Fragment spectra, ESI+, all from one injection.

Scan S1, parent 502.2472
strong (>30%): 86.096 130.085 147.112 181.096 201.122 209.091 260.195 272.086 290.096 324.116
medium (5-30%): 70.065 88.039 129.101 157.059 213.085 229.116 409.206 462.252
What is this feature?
Ion formula probably C21H36N5O9+. The call may need more than this one scan. Estimated probability 0.56. Eluted at 3.2 min.
Annotated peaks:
- 409.206 C19H29N4O6+ (C2H7NO3 lost)
- 290.096 C10H16N3O7+
- 272.086 C10H14N3O6+
- 260.195 C12H26N3O3+
- 209.091 C10H13N2O3+
- 201.122 C9H17N2O3+
- 181.096 C9H13N2O2+
- 157.059 C6H9N2O3+
- 147.112 C6H15N2O2+
- 130.085 C6H12NO2+
- 88.039 C3H6NO2+
- 86.096 C5H12N+
- 70.065 C4H8N+

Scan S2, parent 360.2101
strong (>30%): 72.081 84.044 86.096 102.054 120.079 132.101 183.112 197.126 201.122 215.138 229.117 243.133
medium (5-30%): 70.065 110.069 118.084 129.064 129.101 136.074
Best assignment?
[M+H]+ of C16H29N3O6; a weak lead is Glu-Leu-Val, CC(C)CC(NC(=O)C(N)CCC(=O)O)C(=O)NC(C(=O)O)C(C)C or something close to it. Estimated probability 0.51. Eluted at 3.2 min.
Annotated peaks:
- 243.133 C11H19N2O4+ (C5H11NO2 lost)
- 229.117 C10H17N2O4+ (C6H13NO2 lost)
- 215.138 C10H19N2O3+ (C6H11NO3 lost)
- 201.122 C9H17N2O3+ (C7H13NO3 lost)
- 197.126 C10H17N2O2+ (C6H13NO4 lost)
- 183.112 C9H15N2O2+ (C7H15NO4 lost)
- 136.074 C8H10NO+
- 132.101 C6H14NO2+
- 129.101 C6H13N2O+
- 120.079 C8H10N+
- 102.054 C4H8NO2+
- 86.096 C5H12N+
- 84.044 C4H6NO+
- 72.081 C4H10N+
- 70.065 C4H8N+
Chance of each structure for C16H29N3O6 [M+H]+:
- Val-Glu-Leu, CC(C)CC(NC(=O)C(CCC(=O)O)NC(=O)C(N)C(C)C)C(=O)O: 11%
- Glu-Leu-Val, CC(C)CC(NC(=O)C(N)CCC(=O)O)C(=O)NC(C(=O)O)C(C)C: 6%
- Val-Glu-Ile, CCC(C)C(NC(=O)C(CCC(=O)O)NC(=O)C(N)C(C)C)C(=O)O: 6%
- Glu-Val-Leu, CC(C)CC(NC(=O)C(NC(=O)C(N)CCC(=O)O)C(C)C)C(=O)O: 4%
- Glu-Ile-Val, CCC(C)C(NC(=O)C(N)CCC(=O)O)C(=O)NC(C(=O)O)C(C)C: 3%
- other: 70%

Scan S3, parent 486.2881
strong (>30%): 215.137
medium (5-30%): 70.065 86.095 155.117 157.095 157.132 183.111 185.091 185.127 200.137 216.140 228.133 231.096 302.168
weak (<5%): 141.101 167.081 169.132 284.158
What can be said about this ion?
Ion C22H40N5O7+, likely [M+H]+ of C22H39N5O7; structure open. Likely class: Polypeptides. Estimated probability 0.87. Eluted at 3.2 min.
Annotated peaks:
- 284.158 C13H22N3O4+
- 228.133 C10H18N3O3+
- 200.137 C9H18N3O2+
- 185.127 C9H17N2O2+
- 185.091 C8H13N2O3+
- 157.132 C8H17N2O+
- 155.117 C8H15N2O+
- 86.095 C5H12N+
- 70.065 C4H8N+

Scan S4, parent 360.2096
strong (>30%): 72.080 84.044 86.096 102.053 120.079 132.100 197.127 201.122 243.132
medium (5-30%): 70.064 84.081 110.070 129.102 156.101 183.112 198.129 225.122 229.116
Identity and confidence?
[M+H]+ of C16H29N3O6; a weak lead is Glu-Leu-Val, CC(C)CC(NC(=O)C(N)CCC(=O)O)C(=O)NC(C(=O)O)C(C)C or something close to it. Estimated probability 0.51. Eluted at 3.2 min.
Annotated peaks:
- 243.132 C11H19N2O4+ (C5H11NO2 lost)
- 229.116 C10H17N2O4+ (C6H13NO2 lost)
- 225.122 C11H17N2O3+ (C5H13NO3 lost)
- 201.122 C9H17N2O3+ (C7H13NO3 lost)
- 197.127 C10H17N2O2+ (C6H13NO4 lost)
- 183.112 C9H15N2O2+ (C7H15NO4 lost)
- 156.101 C8H14NO2+
- 132.100 C6H14NO2+
- 129.102 C6H13N2O+
- 120.079 C8H10N+
- 102.053 C4H8NO2+
- 86.096 C5H12N+
- 84.081 C5H10N+
- 84.044 C4H6NO+
- 72.080 C4H10N+
- 70.064 C4H8N+
Chance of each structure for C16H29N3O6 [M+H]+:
- Val-Glu-Leu, CC(C)CC(NC(=O)C(CCC(=O)O)NC(=O)C(N)C(C)C)C(=O)O: 11%
- Glu-Leu-Val, CC(C)CC(NC(=O)C(N)CCC(=O)O)C(=O)NC(C(=O)O)C(C)C: 6%
- Val-Glu-Ile, CCC(C)C(NC(=O)C(CCC(=O)O)NC(=O)C(N)C(C)C)C(=O)O: 6%
- Glu-Val-Leu, CC(C)CC(NC(=O)C(NC(=O)C(N)CCC(=O)O)C(C)C)C(=O)O: 4%
- Glu-Ile-Val, CCC(C)C(NC(=O)C(N)CCC(=O)O)C(=O)NC(C(=O)O)C(C)C: 3%
- other: 70%

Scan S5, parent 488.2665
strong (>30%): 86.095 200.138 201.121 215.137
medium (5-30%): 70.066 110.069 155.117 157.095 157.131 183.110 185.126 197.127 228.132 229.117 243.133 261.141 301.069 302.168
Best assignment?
Fragments with one fitting formula: 86.095 C5H12N+, 70.066 C4H8N+. Often a marker: 86.095 (leucine or isoleucine immonium), 70.066 (proline immonium); isomers are possible. Formula: undetermined. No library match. Eluted at 3.3 min.

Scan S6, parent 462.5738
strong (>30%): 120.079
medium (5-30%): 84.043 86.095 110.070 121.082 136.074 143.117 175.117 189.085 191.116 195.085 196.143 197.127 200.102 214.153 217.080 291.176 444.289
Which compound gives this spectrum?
Fragments with one fitting formula: 86.095 C5H12N+. Formula: undetermined. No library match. Eluted at 3.3 min.

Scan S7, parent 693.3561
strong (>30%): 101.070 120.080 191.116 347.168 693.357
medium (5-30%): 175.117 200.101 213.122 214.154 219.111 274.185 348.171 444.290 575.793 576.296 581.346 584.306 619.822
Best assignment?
Fragments with one fitting formula: 101.070 C4H9N2O+. Formula: undetermined. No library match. Eluted at 3.3 min.

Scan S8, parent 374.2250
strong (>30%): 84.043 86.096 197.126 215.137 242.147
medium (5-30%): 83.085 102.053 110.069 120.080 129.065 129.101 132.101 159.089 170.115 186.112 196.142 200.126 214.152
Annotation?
Fragments with one fitting formula: 120.080 C8H10N+, 86.096 C5H12N+, 83.085 C6H11+. Often a marker: 120.080 (phenylalanine immonium), 86.096 (leucine or isoleucine immonium); isomers are possible. Formula: undetermined. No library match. Eluted at 3.4 min.

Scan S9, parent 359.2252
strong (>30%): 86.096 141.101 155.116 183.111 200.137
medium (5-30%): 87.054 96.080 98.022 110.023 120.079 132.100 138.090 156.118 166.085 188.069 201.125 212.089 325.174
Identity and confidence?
Ion C16H31N4O5+, likely [M+H]+ of C16H30N4O5; structure open. A better scan would help confirm this. Estimated probability 0.78. Eluted at 3.4 min.
Annotated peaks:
- 201.125 C14H17O+ (C2H14N4O4 lost)
- 200.137 C9H18N3O2+ (C7H13NO3 lost)
- 183.111 C9H15N2O2+ (C7H16N2O3 lost)
- 166.085 C9H12NO2+ (C7H19N3O3 lost)
- 155.116 C8H15N2O+
- 141.101 C7H13N2O+
- 120.079 C8H10N+
- 110.023 C5H4NO2+
- 96.080 C6H10N+
- 87.054 C3H7N2O+
- 86.096 C5H12N+
Chance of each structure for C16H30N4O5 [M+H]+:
- Gln-Val-Leu, CC(C)CC(NC(=O)C(NC(=O)C(N)CCC(N)=O)C(C)C)C(=O)O: 24%
- Gln-Val-Ile, CCC(C)C(NC(=O)C(NC(=O)C(N)CCC(N)=O)C(C)C)C(=O)O: 9%
- other: 67%

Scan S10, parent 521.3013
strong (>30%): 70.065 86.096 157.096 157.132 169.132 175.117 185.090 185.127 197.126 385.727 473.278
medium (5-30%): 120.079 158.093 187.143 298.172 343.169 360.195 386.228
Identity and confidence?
Fragments with one fitting formula: 86.096 C5H12N+, 70.065 C4H8N+. Often a marker: 86.096 (leucine or isoleucine immonium), 70.065 (proline immonium); isomers are possible. Tentative formulas, best first: C31H41N2O5+, score 0.12. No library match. Eluted at 3.4 min.

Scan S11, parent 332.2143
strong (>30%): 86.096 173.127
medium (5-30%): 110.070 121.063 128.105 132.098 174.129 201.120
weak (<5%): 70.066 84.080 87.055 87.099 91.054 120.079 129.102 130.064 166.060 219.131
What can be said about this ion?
[M+H]+ of C15H29N3O5; a weak lead is Ser-Ile-Leu, CCC(C)C(NC(=O)C(N)CO)C(=O)NC(CC(C)C)C(=O)O or something close to it. Likely class: Carboxylic acids and derivatives. Estimated probability 0.51. Eluted at 3.4 min.
Annotated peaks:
- 173.127 C8H17N2O2+ (C7H13NO3 lost)
- 110.070 C5H8N3+
- 86.096 C5H12N+
Chance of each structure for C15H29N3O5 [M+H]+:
- Ser-Ile-Ile, CCC(C)C(NC(=O)C(NC(=O)C(N)CO)C(C)CC)C(=O)O: 16%
- Ser-Ile-Leu, CCC(C)C(NC(=O)C(N)CO)C(=O)NC(CC(C)C)C(=O)O: 10%
- Ser-Leu-Leu, CC(C)CC(NC(=O)C(CC(C)C)NC(=O)C(N)CO)C(=O)O: 4%
- Ser-Leu-Ile, CCC(C)C(NC(=O)C(CC(C)C)NC(=O)C(N)CO)C(=O)O: 4%
- other: 66%

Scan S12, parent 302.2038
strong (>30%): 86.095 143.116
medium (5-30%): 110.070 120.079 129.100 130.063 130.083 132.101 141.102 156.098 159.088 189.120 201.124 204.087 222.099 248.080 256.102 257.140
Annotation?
Fragments with one fitting formula: 86.095 C5H12N+. Often a marker: 86.095 (leucine or isoleucine immonium); isomers are possible. Formula: undetermined. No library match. Eluted at 3.4 min.

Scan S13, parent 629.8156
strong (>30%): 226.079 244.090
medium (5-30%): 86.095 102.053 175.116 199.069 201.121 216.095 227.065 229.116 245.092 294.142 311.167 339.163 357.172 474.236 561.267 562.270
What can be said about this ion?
Fragments with one fitting formula: 102.053 C4H8NO2+, 86.095 C5H12N+. Often a marker: 86.095 (leucine or isoleucine immonium); isomers are possible. Formula: undetermined. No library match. Eluted at 3.5 min.

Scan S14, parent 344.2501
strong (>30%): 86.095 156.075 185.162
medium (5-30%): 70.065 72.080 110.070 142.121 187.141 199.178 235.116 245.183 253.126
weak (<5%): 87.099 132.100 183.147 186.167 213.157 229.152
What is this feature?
Fragments with one fitting formula: 86.095 C5H12N+, 72.080 C4H10N+, 70.065 C4H8N+. Often a marker: 86.095 (leucine or isoleucine immonium); isomers are possible. Formula: undetermined. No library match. Eluted at 3.5 min.

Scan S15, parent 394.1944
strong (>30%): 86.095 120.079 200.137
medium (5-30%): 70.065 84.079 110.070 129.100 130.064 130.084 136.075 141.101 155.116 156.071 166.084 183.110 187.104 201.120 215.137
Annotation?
Ion C19H28N3O6+, likely [M+H]+ of C19H27N3O6; structure open. A better scan would help confirm this. Estimated probability 0.70. Eluted at 3.6 min.
Annotated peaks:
- 215.137 C10H19N2O3+ (C9H9NO3 lost)
- 141.101 C7H13N2O+
- 136.075 C8H10NO+
- 130.064 C9H8N+
- 120.079 C8H10N+
- 110.070 C5H8N3+
- 86.095 C5H12N+
- 70.065 C4H8N+
Chance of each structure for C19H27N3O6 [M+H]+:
- Leu-Asp-Phe, CC(C)CC(N)C(=O)NC(CC(=O)O)C(=O)NC(Cc1ccccc1)C(=O)O: 11%
- Asp-Leu-Phe, CC(C)CC(NC(=O)C(N)CC(=O)O)C(=O)NC(Cc1ccccc1)C(=O)O: 5%
- other: 84%

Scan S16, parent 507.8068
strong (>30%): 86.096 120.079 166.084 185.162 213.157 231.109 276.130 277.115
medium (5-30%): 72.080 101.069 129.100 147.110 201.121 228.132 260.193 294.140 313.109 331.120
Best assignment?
Fragments with one fitting formula: 101.069 C4H9N2O+, 86.096 C5H12N+, 72.080 C4H10N+. Often a marker: 86.096 (leucine or isoleucine immonium); isomers are possible. Formula: undetermined. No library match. Eluted at 3.6 min.

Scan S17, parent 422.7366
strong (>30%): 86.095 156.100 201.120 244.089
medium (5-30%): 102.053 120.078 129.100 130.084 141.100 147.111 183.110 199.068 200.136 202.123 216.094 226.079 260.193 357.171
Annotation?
Fragments with one fitting formula: 86.095 C5H12N+. Often a marker: 86.095 (leucine or isoleucine immonium); isomers are possible. Formula: undetermined. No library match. Eluted at 3.6 min.

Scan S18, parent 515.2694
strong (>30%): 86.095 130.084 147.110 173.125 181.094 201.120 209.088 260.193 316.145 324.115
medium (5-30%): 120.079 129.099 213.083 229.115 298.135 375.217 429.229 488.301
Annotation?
Fragments with one fitting formula: 86.095 C5H12N+. Often a marker: 86.095 (leucine or isoleucine immonium); isomers are possible. Formula: undetermined. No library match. Eluted at 3.7 min.

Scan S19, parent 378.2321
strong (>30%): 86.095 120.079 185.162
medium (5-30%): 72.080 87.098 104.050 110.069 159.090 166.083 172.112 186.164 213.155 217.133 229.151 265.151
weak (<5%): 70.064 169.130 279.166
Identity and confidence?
Fragments with one fitting formula: 172.112 C12H14N+, 104.050 C7H6N+, 86.095 C5H12N+, 72.080 C4H10N+. Often a marker: 86.095 (leucine or isoleucine immonium); isomers are possible. Formula: undetermined. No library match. Eluted at 3.7 min.

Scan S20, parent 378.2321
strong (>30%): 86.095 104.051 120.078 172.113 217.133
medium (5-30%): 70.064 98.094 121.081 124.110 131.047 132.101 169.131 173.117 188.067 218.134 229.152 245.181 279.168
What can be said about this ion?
Fragments with one fitting formula: 172.113 C12H14N+, 86.095 C5H12N+, 70.064 C4H8N+. Often a marker: 86.095 (leucine or isoleucine immonium); isomers are possible. Formula: undetermined. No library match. Eluted at 3.7 min.

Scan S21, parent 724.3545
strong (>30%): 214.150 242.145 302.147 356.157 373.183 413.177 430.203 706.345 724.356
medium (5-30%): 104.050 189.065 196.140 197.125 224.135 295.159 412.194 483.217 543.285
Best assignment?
Losses from the precursor: H2O to 706.345. Fragments with one fitting formula: 104.050 C7H6N+. Formula: undetermined. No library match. Eluted at 4.0 min.

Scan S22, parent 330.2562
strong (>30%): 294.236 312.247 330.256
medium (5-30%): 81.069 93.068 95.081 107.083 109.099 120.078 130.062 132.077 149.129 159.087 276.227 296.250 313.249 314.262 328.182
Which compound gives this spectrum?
Losses from the precursor: H2O to 312.247, 2 H2O to 294.236. Tentative formulas, best first: C18H37NO2P+, score 0.11. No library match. Eluted at 4.1 min.

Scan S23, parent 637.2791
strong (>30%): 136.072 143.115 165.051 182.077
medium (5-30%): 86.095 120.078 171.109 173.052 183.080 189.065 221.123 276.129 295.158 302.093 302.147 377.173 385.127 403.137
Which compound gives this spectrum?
Fragments with one fitting formula: 86.095 C5H12N+. Often a marker: 86.095 (leucine or isoleucine immonium); isomers are possible. Formula: undetermined. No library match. Eluted at 4.4 min.

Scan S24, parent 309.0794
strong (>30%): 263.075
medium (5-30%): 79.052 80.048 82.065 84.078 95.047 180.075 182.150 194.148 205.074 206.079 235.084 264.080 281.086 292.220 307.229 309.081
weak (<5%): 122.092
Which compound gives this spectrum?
Losses from the precursor: CH2O2 to 263.075. Fragments with one fitting formula: 82.065 C5H8N+. Formula: undetermined. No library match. Eluted at 4.4 min.

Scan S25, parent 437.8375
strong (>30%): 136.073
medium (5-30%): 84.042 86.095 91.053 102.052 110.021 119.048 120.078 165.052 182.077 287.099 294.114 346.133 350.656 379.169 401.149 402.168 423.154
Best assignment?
Formula: undetermined. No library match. Eluted at 4.4 min.

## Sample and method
Organism: Mus musculus
Instrument: maXis
Preparation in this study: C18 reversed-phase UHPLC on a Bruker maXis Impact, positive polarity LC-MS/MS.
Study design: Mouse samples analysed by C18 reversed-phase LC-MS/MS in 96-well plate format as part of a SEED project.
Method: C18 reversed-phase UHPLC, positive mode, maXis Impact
Title: SEED - select analysis files
